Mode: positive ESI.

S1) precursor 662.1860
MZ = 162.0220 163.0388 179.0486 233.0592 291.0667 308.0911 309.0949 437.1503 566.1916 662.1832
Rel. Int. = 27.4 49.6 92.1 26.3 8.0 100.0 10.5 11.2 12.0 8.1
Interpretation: Likely formula C26H35N3O15S ([M+H]+, ion C26H36N3O15S+). Confidence 0.89. tR 40 s.

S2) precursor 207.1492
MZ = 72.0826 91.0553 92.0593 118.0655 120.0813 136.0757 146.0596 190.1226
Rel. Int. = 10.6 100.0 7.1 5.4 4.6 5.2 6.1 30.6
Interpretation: Losses from the precursor: NH3 to 190.1226. Likely formula C12H18N2O ([M+H]+, ion C12H19N2O+). A better scan would help confirm this. Confidence 0.93. tR 65 s.
Possible structures for C12H18N2O [M+H]+ (probability): N-(4-aminobutyl)-2-phenylacetamide, NCCCCNC(=O)Cc1ccccc1 (in silico) (0.15); none of these (0.85)

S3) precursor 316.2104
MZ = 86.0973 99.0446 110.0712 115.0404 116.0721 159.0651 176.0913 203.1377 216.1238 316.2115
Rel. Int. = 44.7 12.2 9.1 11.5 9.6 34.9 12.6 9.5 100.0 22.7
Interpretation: Best ion formula, uncertain: C16H30NO5+. A better scan would help confirm this. Confidence 0.62. tR 90 s.
Possible structures for C16H29NO5 [M+H]+ (probability): COC(=O)CCC(=O)OCCN1C(C)(C)CC(O)CC1(C)C (0.34); C=C(CC(=O)OC)OOCCN1C(C)(C)CC(O)CC1(C)C (0.03); none of these (0.63)

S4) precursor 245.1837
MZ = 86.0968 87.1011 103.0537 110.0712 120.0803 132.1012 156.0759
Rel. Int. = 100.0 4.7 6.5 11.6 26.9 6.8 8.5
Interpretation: No confident formula. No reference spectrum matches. tR 156 s.

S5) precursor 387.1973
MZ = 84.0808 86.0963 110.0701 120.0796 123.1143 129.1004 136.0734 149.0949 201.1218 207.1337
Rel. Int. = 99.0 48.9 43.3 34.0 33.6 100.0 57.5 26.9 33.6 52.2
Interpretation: Losses from the precursor: C6H12O6 to 207.1337. Low-mass fragments fit 86.0963 C5H12N+, 84.0808 C5H10N+. No confident formula. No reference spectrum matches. tR 165 s.

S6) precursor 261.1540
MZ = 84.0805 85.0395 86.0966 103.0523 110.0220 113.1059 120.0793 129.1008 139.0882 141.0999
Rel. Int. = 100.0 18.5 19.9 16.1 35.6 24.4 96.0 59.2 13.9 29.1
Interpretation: Low-mass fragments fit 86.0966 C5H12N+, 85.0395 C3H5N2O+, 84.0805 C5H10N+. No confident formula. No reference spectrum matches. tR 171 s.

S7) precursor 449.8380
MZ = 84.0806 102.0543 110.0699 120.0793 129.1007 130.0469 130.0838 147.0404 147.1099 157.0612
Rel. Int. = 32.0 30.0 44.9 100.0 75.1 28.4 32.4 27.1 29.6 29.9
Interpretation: Low-mass fragments fit 102.0543 C4H8NO2+, 84.0806 C5H10N+. No confident formula. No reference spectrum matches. tR 173 s.

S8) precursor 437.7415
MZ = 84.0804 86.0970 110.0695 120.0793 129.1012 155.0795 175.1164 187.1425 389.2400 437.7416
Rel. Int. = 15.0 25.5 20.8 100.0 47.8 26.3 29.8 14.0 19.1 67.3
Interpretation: Low-mass fragments fit 86.0970 C5H12N+, 84.0804 C5H10N+. No confident formula. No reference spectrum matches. tR 176 s.

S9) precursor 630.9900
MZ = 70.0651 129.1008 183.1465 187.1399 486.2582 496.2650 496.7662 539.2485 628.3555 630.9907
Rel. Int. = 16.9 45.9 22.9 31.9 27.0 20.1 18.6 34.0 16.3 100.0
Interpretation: Low-mass fragments fit 70.0651 C4H8N+. No confident formula. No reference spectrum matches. tR 178 s.

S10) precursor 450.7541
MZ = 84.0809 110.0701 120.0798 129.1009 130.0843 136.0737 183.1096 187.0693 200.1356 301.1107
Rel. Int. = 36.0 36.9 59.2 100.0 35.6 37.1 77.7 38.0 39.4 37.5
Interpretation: Low-mass fragments fit 84.0809 C5H10N+. No confident formula. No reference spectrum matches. tR 178 s.

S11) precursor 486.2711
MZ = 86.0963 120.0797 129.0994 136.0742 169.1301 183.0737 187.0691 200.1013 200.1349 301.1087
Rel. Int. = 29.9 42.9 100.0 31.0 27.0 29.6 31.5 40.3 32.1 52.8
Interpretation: Low-mass fragments fit 86.0963 C5H12N+. No confident formula. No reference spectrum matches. tR 181 s.

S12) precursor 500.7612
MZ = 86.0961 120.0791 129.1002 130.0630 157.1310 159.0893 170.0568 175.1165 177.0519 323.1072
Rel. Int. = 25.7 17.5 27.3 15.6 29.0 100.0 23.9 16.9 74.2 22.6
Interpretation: Low-mass fragments fit 86.0961 C5H12N+. No confident formula. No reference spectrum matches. tR 184 s.

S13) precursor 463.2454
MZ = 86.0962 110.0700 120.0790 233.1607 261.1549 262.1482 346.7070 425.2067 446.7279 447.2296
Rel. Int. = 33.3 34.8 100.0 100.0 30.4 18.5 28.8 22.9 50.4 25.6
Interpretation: Low-mass fragments fit 86.0962 C5H12N+. No confident formula. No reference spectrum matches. tR 185 s.

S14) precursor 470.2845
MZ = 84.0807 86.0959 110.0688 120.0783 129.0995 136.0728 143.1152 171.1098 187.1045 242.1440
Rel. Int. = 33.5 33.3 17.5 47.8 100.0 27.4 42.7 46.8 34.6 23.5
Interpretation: Low-mass fragments fit 86.0959 C5H12N+, 84.0807 C5H10N+. No confident formula. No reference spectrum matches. tR 193 s.

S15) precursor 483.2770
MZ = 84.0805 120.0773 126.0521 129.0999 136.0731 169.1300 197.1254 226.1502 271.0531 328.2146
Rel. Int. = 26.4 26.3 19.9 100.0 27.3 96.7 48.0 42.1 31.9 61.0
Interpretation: Low-mass fragments fit 84.0805 C5H10N+. No confident formula. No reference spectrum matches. tR 195 s.

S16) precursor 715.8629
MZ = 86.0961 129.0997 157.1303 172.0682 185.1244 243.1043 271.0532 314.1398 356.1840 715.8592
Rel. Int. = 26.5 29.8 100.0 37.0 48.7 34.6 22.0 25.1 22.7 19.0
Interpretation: Low-mass fragments fit 86.0961 C5H12N+. No confident formula. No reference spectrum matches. tR 201 s.

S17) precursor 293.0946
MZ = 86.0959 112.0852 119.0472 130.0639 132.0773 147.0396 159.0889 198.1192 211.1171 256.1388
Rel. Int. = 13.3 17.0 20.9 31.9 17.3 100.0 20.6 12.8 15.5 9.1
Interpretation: Low-mass fragments fit 86.0959 C5H12N+. No confident formula. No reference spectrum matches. tR 214 s.

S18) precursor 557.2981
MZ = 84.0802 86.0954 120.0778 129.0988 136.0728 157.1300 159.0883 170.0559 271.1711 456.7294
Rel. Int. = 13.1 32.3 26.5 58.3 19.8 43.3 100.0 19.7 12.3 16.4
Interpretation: Low-mass fragments fit 170.0559 C6H8N3O3+, 84.0802 C5H10N+. No confident formula. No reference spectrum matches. tR 217 s.

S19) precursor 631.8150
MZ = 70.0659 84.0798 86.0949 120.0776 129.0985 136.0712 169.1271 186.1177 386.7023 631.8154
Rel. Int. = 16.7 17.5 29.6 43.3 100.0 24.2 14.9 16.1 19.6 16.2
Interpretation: Low-mass fragments fit 70.0659 C4H8N+. No confident formula. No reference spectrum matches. tR 219 s.

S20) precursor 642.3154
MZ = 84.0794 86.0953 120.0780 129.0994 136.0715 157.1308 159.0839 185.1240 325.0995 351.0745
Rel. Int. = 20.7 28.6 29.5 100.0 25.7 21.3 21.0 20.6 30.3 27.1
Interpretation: No confident formula. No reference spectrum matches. tR 219 s.

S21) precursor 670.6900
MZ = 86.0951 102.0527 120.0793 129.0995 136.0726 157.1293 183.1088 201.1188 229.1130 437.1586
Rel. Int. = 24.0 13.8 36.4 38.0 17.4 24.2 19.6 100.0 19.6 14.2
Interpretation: No confident formula. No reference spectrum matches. tR 225 s.

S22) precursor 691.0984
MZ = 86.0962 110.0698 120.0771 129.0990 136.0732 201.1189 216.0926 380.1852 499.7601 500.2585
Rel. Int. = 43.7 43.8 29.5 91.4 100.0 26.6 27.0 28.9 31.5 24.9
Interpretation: Low-mass fragments fit 86.0962 C5H12N+. No confident formula. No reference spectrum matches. tR 226 s.

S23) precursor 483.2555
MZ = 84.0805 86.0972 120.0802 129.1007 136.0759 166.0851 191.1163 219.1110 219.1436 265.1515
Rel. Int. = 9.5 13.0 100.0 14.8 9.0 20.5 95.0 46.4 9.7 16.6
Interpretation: Low-mass fragments fit 86.0972 C5H12N+, 84.0805 C5H10N+. No confident formula. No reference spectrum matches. tR 228 s.

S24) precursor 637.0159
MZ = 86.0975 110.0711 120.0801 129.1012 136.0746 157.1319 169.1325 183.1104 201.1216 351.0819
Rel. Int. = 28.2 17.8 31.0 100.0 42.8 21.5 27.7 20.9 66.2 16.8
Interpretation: Low-mass fragments fit 110.0711 C5H8N3+. No confident formula. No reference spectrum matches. tR 230 s.

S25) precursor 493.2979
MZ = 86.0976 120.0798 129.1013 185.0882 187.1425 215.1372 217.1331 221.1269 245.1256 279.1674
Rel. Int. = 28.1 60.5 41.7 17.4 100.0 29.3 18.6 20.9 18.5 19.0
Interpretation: No confident formula. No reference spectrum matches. tR 233 s.

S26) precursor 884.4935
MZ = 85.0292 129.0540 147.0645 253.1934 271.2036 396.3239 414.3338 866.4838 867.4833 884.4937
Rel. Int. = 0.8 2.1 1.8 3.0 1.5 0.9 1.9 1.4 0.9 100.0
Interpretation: Losses from the precursor: H2O to 866.4838. Low-mass fragments fit 85.0292 C4H5O2+. No confident formula. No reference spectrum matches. tR 236 s.

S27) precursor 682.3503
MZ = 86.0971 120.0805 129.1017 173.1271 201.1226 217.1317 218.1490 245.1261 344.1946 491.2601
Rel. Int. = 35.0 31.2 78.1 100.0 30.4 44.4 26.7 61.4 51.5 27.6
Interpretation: Low-mass fragments fit 86.0971 C5H12N+. No confident formula. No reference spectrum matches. tR 249 s.

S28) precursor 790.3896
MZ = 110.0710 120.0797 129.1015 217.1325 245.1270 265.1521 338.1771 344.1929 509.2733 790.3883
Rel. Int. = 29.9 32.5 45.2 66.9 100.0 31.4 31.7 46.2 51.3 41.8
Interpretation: Low-mass fragments fit 110.0710 C5H8N3+. No confident formula. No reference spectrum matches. tR 251 s.

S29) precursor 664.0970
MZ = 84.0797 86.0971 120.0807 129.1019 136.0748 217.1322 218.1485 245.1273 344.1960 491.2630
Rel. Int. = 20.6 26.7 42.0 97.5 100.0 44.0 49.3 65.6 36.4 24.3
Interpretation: Low-mass fragments fit 86.0971 C5H12N+. No confident formula. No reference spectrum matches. tR 265 s.

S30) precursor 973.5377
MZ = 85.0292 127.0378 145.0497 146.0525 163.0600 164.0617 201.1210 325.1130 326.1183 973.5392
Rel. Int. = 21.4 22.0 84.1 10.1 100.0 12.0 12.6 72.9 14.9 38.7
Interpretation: Likely formula C49H80O19 ([M+H]+, ion C49H81O19+). Confidence 0.72. tR 282 s.

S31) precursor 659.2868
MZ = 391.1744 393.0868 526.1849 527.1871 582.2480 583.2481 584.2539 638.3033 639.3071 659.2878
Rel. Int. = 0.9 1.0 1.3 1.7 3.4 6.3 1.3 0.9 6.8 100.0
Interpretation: Best ion formula, uncertain: C33H50NaO8P2+. tR 496 s.

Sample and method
Organism or sample type: Solanum tuberosum
Instrument: maXis
Preparation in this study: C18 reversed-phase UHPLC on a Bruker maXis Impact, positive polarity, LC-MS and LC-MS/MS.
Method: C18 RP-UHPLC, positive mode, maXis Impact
Data set: Food potato 2018
Repository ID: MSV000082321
